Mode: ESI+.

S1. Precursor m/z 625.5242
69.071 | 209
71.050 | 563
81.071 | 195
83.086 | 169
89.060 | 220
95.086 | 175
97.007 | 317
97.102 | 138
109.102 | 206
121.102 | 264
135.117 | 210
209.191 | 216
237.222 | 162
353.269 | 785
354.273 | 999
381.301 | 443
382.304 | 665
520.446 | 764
Composition C37H70NO6+; not identified further. Class: Glycerolipids. The selected precursor is its M+1 isotope peak. Retention time: 11.1 min. CE 27.5.

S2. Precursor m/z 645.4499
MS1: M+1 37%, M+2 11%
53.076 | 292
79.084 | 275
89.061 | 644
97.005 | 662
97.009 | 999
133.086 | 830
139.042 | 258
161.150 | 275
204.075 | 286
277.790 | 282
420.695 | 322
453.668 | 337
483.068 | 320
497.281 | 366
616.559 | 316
Composition C37H66KO6+; not identified further. This ion alone may not settle the call. Much of the strong signal is not assigned to this ion. Retention time: 11.1 min. CE 27.5.

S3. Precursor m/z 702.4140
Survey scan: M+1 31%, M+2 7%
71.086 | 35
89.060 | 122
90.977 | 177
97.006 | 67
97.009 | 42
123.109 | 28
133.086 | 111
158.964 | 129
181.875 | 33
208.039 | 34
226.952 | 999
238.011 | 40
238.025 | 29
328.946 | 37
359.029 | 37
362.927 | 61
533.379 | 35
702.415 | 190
Small ions: 133.086 C6H13O3+, 89.060 C4H9O2+. Retention time: 11.1 min. CE 27.5.

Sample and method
Organism: Homo sapiens
Instrument: Thermo Q Exactive Orbitrap
Preparation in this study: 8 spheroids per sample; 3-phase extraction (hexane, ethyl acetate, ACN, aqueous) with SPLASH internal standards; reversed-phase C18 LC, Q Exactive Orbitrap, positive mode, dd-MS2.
This injection: strain: TERT-hWA; extract: hexane phase; treatment: adipogenic differentiation cocktail; time: day 19; material: Adipocyte spheroids; method: hexane phase; reversed phase C18; positive mode
Study: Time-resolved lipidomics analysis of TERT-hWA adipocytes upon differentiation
